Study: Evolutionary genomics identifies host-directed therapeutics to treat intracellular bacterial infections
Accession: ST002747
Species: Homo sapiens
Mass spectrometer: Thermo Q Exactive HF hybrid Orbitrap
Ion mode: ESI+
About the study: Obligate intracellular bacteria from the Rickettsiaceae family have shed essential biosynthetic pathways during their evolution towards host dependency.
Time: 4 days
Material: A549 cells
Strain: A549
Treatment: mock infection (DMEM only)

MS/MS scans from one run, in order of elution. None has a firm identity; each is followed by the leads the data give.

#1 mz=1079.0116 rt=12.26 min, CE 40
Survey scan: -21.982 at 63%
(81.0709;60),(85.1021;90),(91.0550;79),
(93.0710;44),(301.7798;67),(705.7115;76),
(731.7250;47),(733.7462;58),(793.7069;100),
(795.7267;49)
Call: Best ion formula, uncertain: C69H133NNaO5+. This ion alone may not settle the call.
Assigned peaks: 81.0709 C6H9+; 85.1021 C6H13+; 91.0550 C7H7+; 93.0710 C7H9+; 733.7462 C49H97O3+; 795.7267 C51H96NaO4+

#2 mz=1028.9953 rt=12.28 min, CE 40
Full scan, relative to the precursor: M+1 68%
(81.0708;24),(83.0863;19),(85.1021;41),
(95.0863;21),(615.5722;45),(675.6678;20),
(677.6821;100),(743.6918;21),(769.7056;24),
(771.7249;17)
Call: The ion is C67H130NO5+.

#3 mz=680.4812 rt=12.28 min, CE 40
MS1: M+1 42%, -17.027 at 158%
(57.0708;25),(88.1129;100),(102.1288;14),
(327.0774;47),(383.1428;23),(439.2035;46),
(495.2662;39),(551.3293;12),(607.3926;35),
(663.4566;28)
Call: Best ion formula, uncertain: C42H67NO4P+.
Assigned peaks: 57.0708 C4H9+; 383.1428 C22H24O4P+; 663.4566 C42H64O4P+ loss of NH3

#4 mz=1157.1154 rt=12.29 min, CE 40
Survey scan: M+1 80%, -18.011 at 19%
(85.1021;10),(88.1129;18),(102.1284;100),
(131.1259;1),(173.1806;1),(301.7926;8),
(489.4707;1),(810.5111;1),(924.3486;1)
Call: Best ion formula, uncertain: C75H146NO6+.
Assigned peaks: 85.1021 C6H13+

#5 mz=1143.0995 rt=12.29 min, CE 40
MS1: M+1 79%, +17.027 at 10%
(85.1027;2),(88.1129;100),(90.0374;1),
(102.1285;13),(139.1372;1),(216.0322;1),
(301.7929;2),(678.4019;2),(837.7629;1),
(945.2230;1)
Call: By mass alone: 102.1285 C6H16N+, 88.1129 C5H14N+. No formula scored well. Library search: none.

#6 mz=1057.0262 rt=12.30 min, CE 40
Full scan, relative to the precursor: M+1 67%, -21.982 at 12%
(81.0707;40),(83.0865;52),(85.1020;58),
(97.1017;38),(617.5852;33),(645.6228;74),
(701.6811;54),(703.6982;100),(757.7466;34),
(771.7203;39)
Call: Best ion formula, uncertain: C69H134NO5+.
Assigned peaks: 81.0707 C6H9+; 83.0865 C6H11+; 85.1020 C6H13+; 97.1017 C7H13+; 645.6228 C43H81O3+; 757.7466 C51H97O3+

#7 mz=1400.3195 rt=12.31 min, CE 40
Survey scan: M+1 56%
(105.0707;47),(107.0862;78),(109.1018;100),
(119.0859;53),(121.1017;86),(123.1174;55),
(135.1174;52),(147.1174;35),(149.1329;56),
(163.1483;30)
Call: By mass alone: 147.1174 C11H15+, 135.1174 C10H15+, 123.1174 C9H15+, 121.1017 C9H13+, 119.0859 C9H11+, 109.1018 C8H13+, 107.0862 C8H11+, 105.0707 C8H9+. No formula scored well. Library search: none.

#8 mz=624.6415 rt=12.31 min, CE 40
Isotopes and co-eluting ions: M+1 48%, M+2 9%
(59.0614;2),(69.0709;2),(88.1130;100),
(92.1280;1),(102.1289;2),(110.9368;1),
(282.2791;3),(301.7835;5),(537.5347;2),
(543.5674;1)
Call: By mass alone: 88.1130 C5H14N+. Tentative formulas, best first: C39H82N3O2+ 0.26. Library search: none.

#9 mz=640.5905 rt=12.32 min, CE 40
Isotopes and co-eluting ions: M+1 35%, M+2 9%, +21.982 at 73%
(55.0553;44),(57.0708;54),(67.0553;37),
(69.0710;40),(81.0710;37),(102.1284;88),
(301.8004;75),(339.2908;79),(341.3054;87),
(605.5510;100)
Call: The ion is C39H78NO5+.
Assigned peaks: 55.0553 C4H7+; 57.0708 C4H9+; 67.0553 C5H7+; 69.0710 C5H9+; 81.0710 C6H9+; 339.2908 C21H39O3+

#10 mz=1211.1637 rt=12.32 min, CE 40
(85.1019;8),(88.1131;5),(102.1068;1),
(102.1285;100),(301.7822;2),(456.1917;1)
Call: By mass alone: 102.1285 C6H16N+, 85.1019 C6H13+. No formula scored well. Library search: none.

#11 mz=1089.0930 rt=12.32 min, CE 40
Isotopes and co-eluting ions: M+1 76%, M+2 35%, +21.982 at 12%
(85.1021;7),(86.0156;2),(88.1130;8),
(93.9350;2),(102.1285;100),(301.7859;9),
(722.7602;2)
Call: By mass alone: 102.1285 C6H16N+, 88.1130 C5H14N+, 85.1021 C6H13+. No formula scored well. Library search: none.

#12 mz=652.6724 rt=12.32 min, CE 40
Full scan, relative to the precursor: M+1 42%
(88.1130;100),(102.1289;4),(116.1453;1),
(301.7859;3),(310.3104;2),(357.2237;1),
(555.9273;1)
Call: By mass alone: 88.1130 C5H14N+. Tentative formulas, best first: C41H86N3O2+ 0.46. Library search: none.

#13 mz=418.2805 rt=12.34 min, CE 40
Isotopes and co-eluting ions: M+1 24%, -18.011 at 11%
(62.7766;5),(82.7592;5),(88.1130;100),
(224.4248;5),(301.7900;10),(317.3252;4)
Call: Best ion formula, uncertain: C21H40NO7+. This scan alone may not settle the call.
Assigned peaks: 88.1130 C5H14N+

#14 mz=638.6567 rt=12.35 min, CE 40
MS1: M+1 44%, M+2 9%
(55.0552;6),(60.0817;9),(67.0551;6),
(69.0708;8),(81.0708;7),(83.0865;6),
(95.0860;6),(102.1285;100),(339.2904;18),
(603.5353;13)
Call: By mass alone: 102.1285 C6H16N+, 95.0860 C7H11+, 83.0865 C6H11+, 81.0708 C6H9+, 69.0708 C5H9+, 67.0551 C5H7+, 60.0817 C3H10N+. Tentative formulas, best first: C40H84N3O2+ 0.27. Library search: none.

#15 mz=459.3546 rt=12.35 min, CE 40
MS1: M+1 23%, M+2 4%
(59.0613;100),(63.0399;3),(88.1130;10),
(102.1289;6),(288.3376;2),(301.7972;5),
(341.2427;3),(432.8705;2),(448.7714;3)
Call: By mass alone: 102.1289 C6H16N+, 88.1130 C5H14N+, 59.0613 C2H7N2+. Tentative formulas, best first: C23H47N4O5+ 0.43. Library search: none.
